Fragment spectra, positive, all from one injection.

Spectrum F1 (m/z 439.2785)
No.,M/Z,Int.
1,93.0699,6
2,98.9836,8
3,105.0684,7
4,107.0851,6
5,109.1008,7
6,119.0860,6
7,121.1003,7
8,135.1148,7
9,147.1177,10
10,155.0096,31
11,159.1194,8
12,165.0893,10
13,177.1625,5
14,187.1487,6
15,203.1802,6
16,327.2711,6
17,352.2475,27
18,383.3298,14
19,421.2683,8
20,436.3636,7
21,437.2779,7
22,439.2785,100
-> C21H40N2NaO6+; most likely C21H40N2O6 as [M+Na]+. No structure assigned. (p = 0.71). RT = 5.4 min.
Peak assignments: 93.0699 C7H9+; 105.0684 C8H9+; 107.0851 C8H11+; 109.1008 C8H13+; 119.0860 C9H11+; 121.1003 C9H13+; 165.0893 C10H13O2+; 177.1625 C13H21+; 352.2475 C20H34NO4+ (loss of CH6NNaO2); 421.2683 C21H38N2NaO5+ (loss of H2O); 439.2785 C21H40N2NaO6+ precursor

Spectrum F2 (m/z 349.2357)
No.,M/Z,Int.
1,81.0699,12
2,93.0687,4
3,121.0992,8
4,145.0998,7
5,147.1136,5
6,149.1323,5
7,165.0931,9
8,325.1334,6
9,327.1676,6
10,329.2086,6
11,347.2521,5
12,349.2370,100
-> Ion formula probably C21H33O4+. RT = 5.5 min

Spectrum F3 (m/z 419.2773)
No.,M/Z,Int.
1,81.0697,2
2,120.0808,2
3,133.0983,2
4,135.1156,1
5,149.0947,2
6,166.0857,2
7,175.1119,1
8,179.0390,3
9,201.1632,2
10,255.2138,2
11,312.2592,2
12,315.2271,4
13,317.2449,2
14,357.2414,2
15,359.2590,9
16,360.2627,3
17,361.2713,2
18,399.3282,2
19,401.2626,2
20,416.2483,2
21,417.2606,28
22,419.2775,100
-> The ion is C23H40NaO5+. This scan alone may not settle the call. RT = 5.6 min

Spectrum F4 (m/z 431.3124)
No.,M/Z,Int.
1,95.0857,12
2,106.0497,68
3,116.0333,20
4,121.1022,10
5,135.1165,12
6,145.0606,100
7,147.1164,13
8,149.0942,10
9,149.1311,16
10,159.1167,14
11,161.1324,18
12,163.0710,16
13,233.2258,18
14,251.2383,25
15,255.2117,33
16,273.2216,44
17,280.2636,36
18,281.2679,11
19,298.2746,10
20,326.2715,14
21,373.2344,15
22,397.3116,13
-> [M+H]+ of C22H42N2O6; a weak lead is N-3-hydroxy-13-methyl-hexadecanoyl glycyl-serine, CC(C)CCCCCCCCCCCC(O)CC(=O)NCC(=O)NC(CO)C(=O)O or something close to it. Class: Carboxylic acids and derivatives. (p = 0.60). RT = 5.6 min.
Possible structures for C22H42N2O6 [M+H]+ (probability): 0.60 N-3-hydroxy-13-methyl-hexadecanoyl glycyl-serine, CC(C)CCCCCCCCCCCC(O)CC(=O)NCC(=O)NC(CO)C(=O)O; 0.04 CCCCCCCCCCCCCCC(O)CC(=O)NCC(=O)NC(CO)C(=O)O (in silico); 0.36 not listed
Peak assignments: 95.0857 C7H11+; 106.0497 C3H8NO3+; 116.0333 C4H6NO3+; 135.1165 C10H15+; 145.0606 C5H9N2O3+; 147.1164 C11H15+; 149.1311 C11H17+; 159.1167 C12H15+; 161.1324 C12H17+; 163.0710 C5H11N2O4+; 233.2258 C17H29+ (loss of C5H14N2O6); 273.2216 C19H29O+ (loss of C3H14N2O5); 280.2636 C18H34NO+ (loss of C4H9NO5); 298.2746 C18H36NO2+ (loss of C4H7NO4)

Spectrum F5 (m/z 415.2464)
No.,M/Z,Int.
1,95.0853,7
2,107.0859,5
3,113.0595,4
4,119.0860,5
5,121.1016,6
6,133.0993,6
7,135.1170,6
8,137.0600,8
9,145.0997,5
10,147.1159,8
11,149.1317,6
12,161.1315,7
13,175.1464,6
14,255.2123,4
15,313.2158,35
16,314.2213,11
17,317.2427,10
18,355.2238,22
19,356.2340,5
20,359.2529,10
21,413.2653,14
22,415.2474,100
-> Neutral losses: C2H4O2 to 355.2238. Low-mass fragments fit 161.1315 C12H17+, 149.1317 C11H17+, 147.1159 C11H15+, 137.0600 C8H9O2+, 135.1170 C10H15+, 121.1016 C9H13+, 119.0860 C9H11+, 107.0859 C8H11+, 95.0853 C7H11+. RT = 5.7 min

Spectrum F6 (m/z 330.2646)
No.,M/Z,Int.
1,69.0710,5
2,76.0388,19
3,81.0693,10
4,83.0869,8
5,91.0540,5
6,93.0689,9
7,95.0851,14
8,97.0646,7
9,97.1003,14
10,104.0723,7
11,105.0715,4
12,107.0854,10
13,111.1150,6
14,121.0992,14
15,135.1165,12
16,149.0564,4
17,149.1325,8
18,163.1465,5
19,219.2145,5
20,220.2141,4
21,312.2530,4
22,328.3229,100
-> The ion is C18H36NO4+. Much of the strong signal is not assigned to this ion. RT = 5.7 min

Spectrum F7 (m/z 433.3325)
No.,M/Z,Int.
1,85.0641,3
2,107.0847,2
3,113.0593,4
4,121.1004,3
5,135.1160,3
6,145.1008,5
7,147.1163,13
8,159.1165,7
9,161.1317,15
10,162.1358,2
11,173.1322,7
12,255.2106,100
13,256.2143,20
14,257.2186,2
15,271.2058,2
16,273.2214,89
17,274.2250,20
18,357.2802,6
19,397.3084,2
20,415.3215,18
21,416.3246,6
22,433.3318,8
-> [M+H]+ of C27H44O4; a weak lead is Barbourgenin, CC1C2C(CC3C4CCC5CC(O)CCC5(C)C4CCC32C)OC12CCC(CO)CO2 or something close to it. (p = 0.50). RT = 5.9 min.
Peak assignments: 145.1008 C11H13+; 147.1163 C11H15+; 159.1165 C12H15+; 161.1317 C12H17+; 173.1322 C13H17+; 255.2106 C19H27+ (loss of C8H18O4); 273.2214 C19H29O+ (loss of C8H16O3); 415.3215 C27H43O3+ (loss of H2O); 433.3318 C27H45O4+ precursor

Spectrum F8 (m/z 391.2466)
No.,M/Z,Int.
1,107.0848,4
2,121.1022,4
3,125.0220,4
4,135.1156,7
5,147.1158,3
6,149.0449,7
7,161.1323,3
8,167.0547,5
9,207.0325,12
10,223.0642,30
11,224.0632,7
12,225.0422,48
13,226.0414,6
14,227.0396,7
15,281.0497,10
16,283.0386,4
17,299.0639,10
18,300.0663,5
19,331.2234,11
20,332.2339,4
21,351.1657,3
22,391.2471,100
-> Neutral losses: C2H4O2 to 331.2234. Low-mass fragments fit 161.1323 C12H17+, 147.1158 C11H15+, 135.1156 C10H15+, 107.0848 C8H11+. RT = 5.9 min

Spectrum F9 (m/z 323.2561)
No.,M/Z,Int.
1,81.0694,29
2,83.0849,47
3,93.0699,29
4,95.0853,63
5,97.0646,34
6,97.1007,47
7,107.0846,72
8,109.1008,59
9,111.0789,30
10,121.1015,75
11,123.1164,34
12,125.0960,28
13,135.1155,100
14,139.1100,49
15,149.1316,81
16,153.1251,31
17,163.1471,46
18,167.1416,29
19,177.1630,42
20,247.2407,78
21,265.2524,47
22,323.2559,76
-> Ion formula probably C18H36NaO3+. (p = 0.75). RT = 6.0 min.
Possible structures for C18H36O3 [M+Na]+ (probability): 0.24 18-hydroxyoctadecanoic acid, O=C(O)CCCCCCCCCCCCCCCCCO; 0.11 10(S)-Hydroxyoctadecanoic acid, CCCCCCCCC(O)CCCCCCCCC(=O)O; 0.04 9-hydroxy-octadecanoate, CCCCCCCCCC(O)CCCCCCCC(=O)O; 0.04 11-Hydroxystearic acid, CCCCCCCC(O)CCCCCCCCCC(=O)O; 0.57 not listed
Peak assignments: 81.0694 C6H9+; 83.0849 C6H11+; 93.0699 C7H9+; 95.0853 C7H11+; 97.0646 C6H9O+; 97.1007 C7H13+; 107.0846 C8H11+; 109.1008 C8H13+; 111.0789 C7H11O+; 121.1015 C9H13+; 123.1164 C9H15+; 125.0960 C8H13O+ (loss of C10H23NaO2); 135.1155 C10H15+ (loss of C8H21NaO3); 149.1316 C11H17+ (loss of C7H19NaO3); 153.1251 C8H18NaO+ (loss of C10H18O2); 163.1471 C12H19+ (loss of C6H17NaO3); 167.1416 C11H19O+ (loss of C7H17NaO2); 177.1630 C13H21+ (loss of C5H15NaO3); 247.2407 C18H31+ (loss of H5NaO3); 265.2524 C18H33O+ (loss of H3NaO2); 323.2559 C18H36NaO3+ precursor

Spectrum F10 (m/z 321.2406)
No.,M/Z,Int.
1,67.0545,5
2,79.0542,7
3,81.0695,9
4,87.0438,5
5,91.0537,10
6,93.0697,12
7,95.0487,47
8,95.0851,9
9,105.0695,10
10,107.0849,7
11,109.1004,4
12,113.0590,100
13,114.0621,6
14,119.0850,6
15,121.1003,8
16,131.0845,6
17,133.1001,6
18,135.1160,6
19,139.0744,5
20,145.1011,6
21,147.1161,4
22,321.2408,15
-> Tentatively 10-Oxooctadecanoic acid, CCCCCCCCC(=O)CCCCCCCCC(=O)O (C18H34O3, [M+Na]+). Class: Fatty Acyls. This ion alone may not settle the call. (p = 0.58). RT = 6.2 min.
Peak assignments: 67.0545 C5H7+; 79.0542 C6H7+; 81.0695 C6H9+; 87.0438 C4H7O2+; 91.0537 C7H7+; 93.0697 C7H9+; 95.0487 C6H7O+; 95.0851 C7H11+; 105.0695 C8H9+; 107.0849 C8H11+; 109.1004 C8H13+; 113.0590 C6H9O2+; 119.0850 C9H11+; 121.1003 C9H13+; 131.0845 C10H11+ (loss of C8H23NaO3); 133.1001 C10H13+ (loss of C8H21NaO3); 135.1160 C10H15+ (loss of C8H19NaO3); 139.0744 C8H11O2+ (loss of C10H23NaO); 145.1011 C11H13+ (loss of C7H21NaO3); 147.1161 C11H15+ (loss of C7H19NaO3); 321.2408 C18H34NaO3+ precursor

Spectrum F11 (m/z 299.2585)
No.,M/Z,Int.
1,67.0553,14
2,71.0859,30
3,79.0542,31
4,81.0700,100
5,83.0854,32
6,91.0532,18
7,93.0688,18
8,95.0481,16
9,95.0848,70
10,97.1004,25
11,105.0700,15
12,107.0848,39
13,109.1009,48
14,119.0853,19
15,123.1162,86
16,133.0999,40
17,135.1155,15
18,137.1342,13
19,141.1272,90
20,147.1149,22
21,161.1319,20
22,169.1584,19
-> Tentatively 10-Oxooctadecanoic acid, CCCCCCCCC(=O)CCCCCCCCC(=O)O (C18H34O3, [M+H]+). Class: Fatty Acyls. (p = 0.65). RT = 6.2 min.
Possible structures for C18H34O3 [M+H]+ (probability): 0.65 10-Oxooctadecanoic acid, CCCCCCCCC(=O)CCCCCCCCC(=O)O; 0.35 not listed
Peak assignments: 71.0859 C5H11+; 79.0542 C6H7+; 81.0700 C6H9+; 83.0854 C6H11+; 91.0532 C7H7+; 93.0688 C7H9+; 95.0481 C6H7O+; 95.0848 C7H11+; 97.1004 C7H13+; 105.0700 C8H9+ (loss of C10H26O3); 107.0848 C8H11+ (loss of C10H24O3); 109.1009 C8H13+ (loss of C10H22O3); 119.0853 C9H11+ (loss of C9H24O3); 123.1162 C9H15+ (loss of C9H20O3); 133.0999 C10H13+ (loss of C8H22O3); 135.1155 C10H15+ (loss of C8H20O3); 141.1272 C9H17O+ (loss of C9H18O2); 161.1319 C12H17+ (loss of C6H18O3); 169.1584 C11H21O+ (loss of C7H14O2)

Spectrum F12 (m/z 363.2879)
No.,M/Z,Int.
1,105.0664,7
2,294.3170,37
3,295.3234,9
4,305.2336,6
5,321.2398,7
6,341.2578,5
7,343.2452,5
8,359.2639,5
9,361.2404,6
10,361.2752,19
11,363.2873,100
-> The ion is C21H40NaO3+. This ion alone may not settle the call. RT = 6.2 min

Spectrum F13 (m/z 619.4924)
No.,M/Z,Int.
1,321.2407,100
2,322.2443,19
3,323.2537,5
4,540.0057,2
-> Ion formula probably C36H68NaO6+. (p = 0.82). RT = 6.2 min.
Peak assignments: 323.2537 C18H36NaO3+

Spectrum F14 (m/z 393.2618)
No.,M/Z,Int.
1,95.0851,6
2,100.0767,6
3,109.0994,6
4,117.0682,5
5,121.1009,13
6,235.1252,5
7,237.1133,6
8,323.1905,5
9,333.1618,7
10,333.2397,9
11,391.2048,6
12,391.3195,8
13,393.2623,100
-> Ion formula probably C21H38NaO5+. This scan alone may not settle the call. RT = 6.5 min

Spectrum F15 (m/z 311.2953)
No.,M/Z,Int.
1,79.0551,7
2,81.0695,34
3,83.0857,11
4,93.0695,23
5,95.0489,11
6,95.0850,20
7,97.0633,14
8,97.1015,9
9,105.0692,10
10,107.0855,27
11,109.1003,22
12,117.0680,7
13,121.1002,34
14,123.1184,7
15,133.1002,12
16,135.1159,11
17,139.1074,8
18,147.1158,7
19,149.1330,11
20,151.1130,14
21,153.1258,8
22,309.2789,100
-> C20H39O2+; most likely C20H38O2 as [M+H]+. No structure assigned. (p = 0.74). RT = 6.5 min.
Peak assignments: 81.0695 C6H9+; 83.0857 C6H11+; 93.0695 C7H9+; 95.0489 C6H7O+; 95.0850 C7H11+; 97.0633 C6H9O+; 97.1015 C7H13+; 105.0692 C8H9+; 107.0855 C8H11+; 109.1003 C8H13+; 121.1002 C9H13+ (loss of C11H26O2); 133.1002 C10H13+ (loss of C10H26O2); 135.1159 C10H15+ (loss of C10H24O2); 147.1158 C11H15+ (loss of C9H24O2); 153.1258 C10H17O+ (loss of C10H22O)

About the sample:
Source: Homo sapiens
Acquired on: maXis
Preparation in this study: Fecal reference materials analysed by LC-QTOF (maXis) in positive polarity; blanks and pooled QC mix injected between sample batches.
Material: homogenized human fecal material
Method: positive polarity, maXis Q-TOF
Project: NIST Human Fecal Material Standards Positive Polarity Q-TOF
